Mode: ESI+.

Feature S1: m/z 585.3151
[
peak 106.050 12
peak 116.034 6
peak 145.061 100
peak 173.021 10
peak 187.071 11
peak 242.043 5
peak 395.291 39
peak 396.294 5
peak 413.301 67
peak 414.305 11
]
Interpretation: C25H50N2O11P+; most likely C25H49N2O11P as [M+H]+. No structure assigned. Likely class: Carboxylic acids and derivatives. (p = 0.73). Observed at 7.0 min.
Peak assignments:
  106.050: C3H8NO3+
  116.034: C4H6NO3+
  145.061: C5H9N2O3+
  173.021: C3H10O6P+
  187.071: C7H11N2O4+
  242.043: C6H13NO7P+
  395.291: C22H39N2O4+
  413.301: C22H41N2O5+
Structure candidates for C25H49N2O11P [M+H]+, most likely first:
  CC(C)CCCCCCCCCCCC(O)CC(=O)NCC(=O)NC(COP(=O)(O)OCC(O)CO)C(=O)O (in silico): 0.15
  other: 0.85

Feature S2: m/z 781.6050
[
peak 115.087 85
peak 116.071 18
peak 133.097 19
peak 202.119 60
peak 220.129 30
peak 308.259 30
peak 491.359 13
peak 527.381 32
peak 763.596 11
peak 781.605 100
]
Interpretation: Precursor loses H2O to 763.596. Fragments with one fitting formula: 133.097 C5H13N2O2+, 116.071 C5H10NO2+, 115.087 C5H11N2O+. No formula scored well. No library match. Observed at 8.5 min.

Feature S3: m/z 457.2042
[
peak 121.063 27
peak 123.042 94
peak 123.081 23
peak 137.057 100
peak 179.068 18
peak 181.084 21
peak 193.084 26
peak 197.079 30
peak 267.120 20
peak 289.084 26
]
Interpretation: C20H34NaO10+; most likely C20H34O10 as [M+Na]+. No structure assigned. (p = 0.82). Observed at 8.2 min.
Peak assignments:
  121.063: C6H10NaO+
  123.042: C5H8NaO2+
  123.081: C8H11O+
  137.057: C6H10NaO2+
  179.068: C8H12NaO3+
  181.084: C8H14NaO3+
  193.084: C9H14NaO3+
  197.079: C8H14NaO4+
  267.120: C12H20NaO5+

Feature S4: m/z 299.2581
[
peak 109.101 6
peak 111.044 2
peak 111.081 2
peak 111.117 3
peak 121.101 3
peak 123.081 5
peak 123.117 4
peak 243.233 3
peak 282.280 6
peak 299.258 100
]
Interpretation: Ion formula probably C18H35O3+. (p = 0.85). Observed at 6.9 min.
Peak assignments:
  109.101: C8H13+
  111.044: C6H7O2+
  111.081: C7H11O+
  111.117: C8H15+
  121.101: C9H13+
  123.081: C8H11O+
  123.117: C9H15+
  243.233: C15H31O2+
  299.258: C18H35O3+ precursor
Structure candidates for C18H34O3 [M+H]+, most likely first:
  10-Oxooctadecanoic acid, CCCCCCCCC(=O)CCCCCCCCC(=O)O: 0.09
  12-Oxooctadecanoic acid, CCCCCCC(=O)CCCCCCCCCCC(=O)O: 0.05
  9-Oxooctadecanoic acid, CCCCCCCCCC(=O)CCCCCCCC(=O)O: 0.04
  other: 0.82

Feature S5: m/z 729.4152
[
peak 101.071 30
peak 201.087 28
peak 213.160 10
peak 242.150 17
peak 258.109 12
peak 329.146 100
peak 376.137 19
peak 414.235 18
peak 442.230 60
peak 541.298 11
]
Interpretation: Fragments with one fitting formula: 101.071 C4H9N2O+. No formula scored well. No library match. Observed at 3.2 min.

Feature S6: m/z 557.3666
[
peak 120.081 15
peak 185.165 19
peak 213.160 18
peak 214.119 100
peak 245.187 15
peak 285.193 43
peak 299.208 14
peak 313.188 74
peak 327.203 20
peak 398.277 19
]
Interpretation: Ion formula probably C26H49N6O7+. (p = 0.81). Observed at 3.3 min.
Peak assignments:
  120.081: C8H10N+
  185.165: C10H21N2O+
  213.160: C11H21N2O2+
  214.119: C9H16N3O3+
  245.187: C12H25N2O3+
  285.193: C13H25N4O3+
  299.208: C14H27N4O3+
  313.188: C14H25N4O4+
  327.203: C15H27N4O4+
  398.277: C19H36N5O4+

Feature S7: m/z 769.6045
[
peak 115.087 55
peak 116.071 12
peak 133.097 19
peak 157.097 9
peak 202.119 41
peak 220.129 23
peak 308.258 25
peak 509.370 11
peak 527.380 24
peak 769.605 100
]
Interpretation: Tentatively CC(C)CCCCCCCCCCCC(=O)OC(CCCCCCCCCCCC(C)C)CC(=O)NCC(=O)NC(CO)C(=O)NC(CCCN)C(=O)O or a related isomer (C42H80N4O8, [M+H]+). (p = 0.51). Observed at 8.4 min.
Peak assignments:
  115.087: C5H11N2O+
  116.071: C5H10NO2+
  133.097: C5H13N2O2+
  157.097: C7H13N2O2+
  202.119: C8H16N3O3+
  220.129: C8H18N3O4+
  308.258: C19H34NO2+
  509.370: C27H49N4O5+
  527.380: C27H51N4O6+
  769.605: C42H81N4O8+ precursor
Structure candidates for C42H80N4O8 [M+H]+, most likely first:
  CC(C)CCCCCCCCCCCC(=O)OC(CCCCCCCCCCCC(C)C)CC(=O)NCC(=O)NC(CO)C(=O)NC(CCCN)C(=O)O: 0.31
  other: 0.69

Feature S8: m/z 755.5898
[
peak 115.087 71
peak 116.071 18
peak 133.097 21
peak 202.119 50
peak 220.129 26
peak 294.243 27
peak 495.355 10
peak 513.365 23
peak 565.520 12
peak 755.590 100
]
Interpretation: Tentatively CC(C)CCCCCCCCCCCC(=O)OC(CCCCCCCCCCC(C)C)CC(=O)NCC(=O)NC(CO)C(=O)NC(CCCN)C(=O)O or a related isomer (C41H78N4O8, [M+H]+). Likely class: Polypeptides. (p = 0.50). Observed at 8.4 min.
Peak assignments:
  115.087: C5H11N2O+
  116.071: C5H10NO2+
  133.097: C5H13N2O2+
  202.119: C8H16N3O3+
  220.129: C8H18N3O4+
  294.243: C18H32NO2+
  495.355: C26H47N4O5+
  513.365: C26H49N4O6+
  565.520: C36H69O4+
  755.590: C41H79N4O8+ precursor
Structure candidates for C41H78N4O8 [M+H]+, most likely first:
  CC(C)CCCCCCCCCCCC(=O)OC(CCCCCCCCCCC(C)C)CC(=O)NCC(=O)NC(CO)C(=O)NC(CCCN)C(=O)O: 0.10
  other: 0.90

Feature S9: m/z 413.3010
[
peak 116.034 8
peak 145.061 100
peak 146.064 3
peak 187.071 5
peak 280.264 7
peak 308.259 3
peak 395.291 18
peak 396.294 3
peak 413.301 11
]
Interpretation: Ion formula probably C22H41N2O5+. This scan alone may not settle the call. (p = 0.85). Observed at 7.3 min.
Peak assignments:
  116.034: C4H6NO3+
  145.061: C5H9N2O3+
  187.071: C7H11N2O4+
  280.264: C18H34NO+
  395.291: C22H39N2O4+
  413.301: C22H41N2O5+ precursor

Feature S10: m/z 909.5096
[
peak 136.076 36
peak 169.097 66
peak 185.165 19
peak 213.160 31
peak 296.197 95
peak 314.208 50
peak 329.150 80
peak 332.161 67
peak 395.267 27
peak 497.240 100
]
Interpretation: Fragments with one fitting formula: 169.097 C8H13N2O2+, 136.076 C8H10NO+. Commonly read as 136.076 (tyrosine immonium), though other structures fit. No formula scored well. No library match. Observed at 3.9 min.

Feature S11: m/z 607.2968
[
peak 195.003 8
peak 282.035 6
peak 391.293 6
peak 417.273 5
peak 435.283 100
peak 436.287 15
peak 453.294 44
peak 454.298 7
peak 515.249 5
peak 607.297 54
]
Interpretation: Ion formula probably C25H49N2NaO11P+. (p = 0.68). Observed at 7.0 min.
Peak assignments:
  391.293: C21H40N2NaO3+
  453.294: C22H42N2NaO6+
  515.249: C22H41N2NaO8P+
  607.297: C25H49N2NaO11P+ precursor
Structure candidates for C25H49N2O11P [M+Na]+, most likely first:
  CC(C)CCCCCCCCCCCC(O)CC(=O)NCC(=O)NC(COP(=O)(O)OCC(O)CO)C(=O)O (in silico): 0.10
  other: 0.90

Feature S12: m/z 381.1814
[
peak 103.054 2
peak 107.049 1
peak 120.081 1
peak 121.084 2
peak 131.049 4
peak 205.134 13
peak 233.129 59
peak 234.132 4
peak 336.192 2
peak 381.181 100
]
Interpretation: Ranked ion formulas (unconfirmed): C22H25N2O4+ (score 0.88, explains 80%). Top candidate: [M+H]+ of C22H24N2O4. If C22H25N2O4+: peaks explained: 233.129 C13H17N2O2+, 205.134 C12H17N2O+, 131.049 C9H7O+. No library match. Observed at 4.1 min.

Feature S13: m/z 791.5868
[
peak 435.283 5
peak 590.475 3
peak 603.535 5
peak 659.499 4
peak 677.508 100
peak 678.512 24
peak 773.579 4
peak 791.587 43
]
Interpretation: C42H80N4NaO8+; most likely C42H80N4O8 as [M+Na]+. No structure assigned. This ion alone may not settle the call. (p = 0.86). Observed at 8.5 min.

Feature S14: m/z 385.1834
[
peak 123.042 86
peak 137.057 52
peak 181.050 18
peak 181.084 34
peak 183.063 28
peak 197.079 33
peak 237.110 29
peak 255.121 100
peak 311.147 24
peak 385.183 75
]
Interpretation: Ion formula probably C17H30NaO8+. (p = 0.60). Observed at 8.2 min.
Peak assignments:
  123.042: C5H8NaO2+
  137.057: C6H10NaO2+
  181.050: C9H9O4+
  181.084: C8H14NaO3+
  183.063: C7H12NaO4+
  197.079: C8H14NaO4+
  237.110: C11H18NaO4+
  255.121: C11H20NaO5+
  311.147: C14H24NaO6+
  385.183: C17H30NaO8+ precursor

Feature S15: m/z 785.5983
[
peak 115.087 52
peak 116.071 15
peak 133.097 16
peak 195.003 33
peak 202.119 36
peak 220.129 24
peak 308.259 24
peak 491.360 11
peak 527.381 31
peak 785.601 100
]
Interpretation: Fragments with one fitting formula: 133.097 C5H13N2O2+, 116.071 C5H10NO2+, 115.087 C5H11N2O+. No formula scored well. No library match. Observed at 8.2 min.

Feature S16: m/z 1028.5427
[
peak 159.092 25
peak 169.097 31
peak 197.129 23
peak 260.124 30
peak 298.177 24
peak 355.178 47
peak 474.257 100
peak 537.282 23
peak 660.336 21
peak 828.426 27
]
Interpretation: Fragments with one fitting formula: 169.097 C8H13N2O2+, 159.092 C10H11N2+. Commonly read as 159.092 (tryptophan immonium), though other structures fit. No formula scored well. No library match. Observed at 3.3 min.

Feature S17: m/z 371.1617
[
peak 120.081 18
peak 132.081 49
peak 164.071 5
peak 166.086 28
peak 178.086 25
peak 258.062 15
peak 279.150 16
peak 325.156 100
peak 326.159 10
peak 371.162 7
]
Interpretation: Tentatively O=C(CNC(Cc1ccccc1)C(=O)O)NC(Cc1ccccc1)C(=O)O or a related isomer (C20H22N2O5, [M+H]+). Likely class: Carboxylic acids and derivatives. (p = 0.57). Observed at 3.3 min.
Peak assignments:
  120.081: C8H10N+
  132.081: C9H10N+
  164.071: C9H10NO2+
  166.086: C9H12NO2+
  178.086: C10H12NO2+
  279.150: C18H19N2O+
  325.156: C19H21N2O3+
  371.162: C20H23N2O5+ precursor
Structure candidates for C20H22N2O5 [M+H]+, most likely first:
  O=C(CNC(Cc1ccccc1)C(=O)O)NC(Cc1ccccc1)C(=O)O: 0.57
  other: 0.43

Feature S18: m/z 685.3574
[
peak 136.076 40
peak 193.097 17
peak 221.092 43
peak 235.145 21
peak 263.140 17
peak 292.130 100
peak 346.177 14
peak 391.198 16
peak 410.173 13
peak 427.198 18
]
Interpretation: Ion formula probably C34H49N6O9+. (p = 0.56). Observed at 3.4 min.
Peak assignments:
  136.076: C8H10NO+
  193.097: C10H13N2O2+
  221.092: C11H13N2O3+
  235.145: C13H19N2O2+
  263.140: C14H19N2O3+
  292.130: C14H18N3O4+
  346.177: C18H24N3O4+

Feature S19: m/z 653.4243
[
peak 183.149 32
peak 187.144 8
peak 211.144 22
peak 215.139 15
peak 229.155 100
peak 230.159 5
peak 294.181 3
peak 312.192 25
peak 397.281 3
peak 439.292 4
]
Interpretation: No formula scored well. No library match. Observed at 3.9 min.

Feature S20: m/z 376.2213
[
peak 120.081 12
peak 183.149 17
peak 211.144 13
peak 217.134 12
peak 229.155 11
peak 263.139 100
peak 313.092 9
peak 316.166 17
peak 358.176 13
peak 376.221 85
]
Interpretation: C18H31N3NaO4+; most likely C18H31N3O4 as [M+Na]+. No structure assigned. This ion alone may not settle the call. (p = 0.78). Observed at 3.1 min.
Peak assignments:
  120.081: C8H10N+
  183.149: C10H19N2O+
  211.144: C11H19N2O2+
  217.134: C13H17N2O+
  229.155: C11H21N2O3+
  263.139: C14H19N2O3+
  316.166: C17H25NaO4+•
  376.221: C18H31N3NaO4+ precursor

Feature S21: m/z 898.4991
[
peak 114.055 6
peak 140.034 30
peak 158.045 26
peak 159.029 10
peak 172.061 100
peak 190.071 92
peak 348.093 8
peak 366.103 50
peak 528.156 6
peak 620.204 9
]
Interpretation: Fragments with one fitting formula: 159.029 C6H7O5+, 158.045 C6H8NO4+, 140.034 C6H6NO3+, 114.055 C5H8NO2+. No formula scored well. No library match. Observed at 7.3 min.

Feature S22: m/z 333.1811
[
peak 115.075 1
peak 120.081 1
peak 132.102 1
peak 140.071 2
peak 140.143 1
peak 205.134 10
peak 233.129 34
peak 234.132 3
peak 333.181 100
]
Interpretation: Ion formula probably C18H25N2O4+. (p = 0.65). Observed at 3.7 min.
Peak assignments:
  140.071: C7H10NO2+
  205.134: C12H17N2O+
  233.129: C13H17N2O2+
  333.181: C18H25N2O4+ precursor

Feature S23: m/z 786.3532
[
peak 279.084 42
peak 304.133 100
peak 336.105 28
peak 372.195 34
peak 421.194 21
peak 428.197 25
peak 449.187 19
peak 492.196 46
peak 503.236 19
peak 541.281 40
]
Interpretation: No formula scored well. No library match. Observed at 3.1 min.

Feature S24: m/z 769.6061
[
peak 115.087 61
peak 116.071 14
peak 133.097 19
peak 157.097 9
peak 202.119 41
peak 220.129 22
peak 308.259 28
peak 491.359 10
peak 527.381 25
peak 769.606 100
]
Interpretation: Tentatively CC(C)CCCCCCCCCCCC(=O)OC(CCCCCCCCCCCC(C)C)CC(=O)NCC(=O)NC(CO)C(=O)NC(CCCN)C(=O)O or a related isomer (C42H80N4O8, [M+H]+). (p = 0.51). Observed at 10.8 min.
Peak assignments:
  115.087: C5H11N2O+
  116.071: C5H10NO2+
  133.097: C5H13N2O2+
  157.097: C7H13N2O2+
  202.119: C8H16N3O3+
  220.129: C8H18N3O4+
  308.259: C19H34NO2+
  491.359: C26H51O8+
  527.381: C27H51N4O6+
  769.606: C42H81N4O8+ precursor
Structure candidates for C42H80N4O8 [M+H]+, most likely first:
  CC(C)CCCCCCCCCCCC(=O)OC(CCCCCCCCCCCC(C)C)CC(=O)NCC(=O)NC(CO)C(=O)NC(CCCN)C(=O)O: 0.21
  other: 0.79

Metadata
Sample origin: Chitinophaga sp. YR573
MS platform: Q Exactive
Strain: Chitinophaga sp. YR573
Extract: methanol-water (1:1)
Material: culture supernatant
Method: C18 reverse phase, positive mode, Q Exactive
Medium: R2A
Study: Populus trees 153 microbial isolates
Accession: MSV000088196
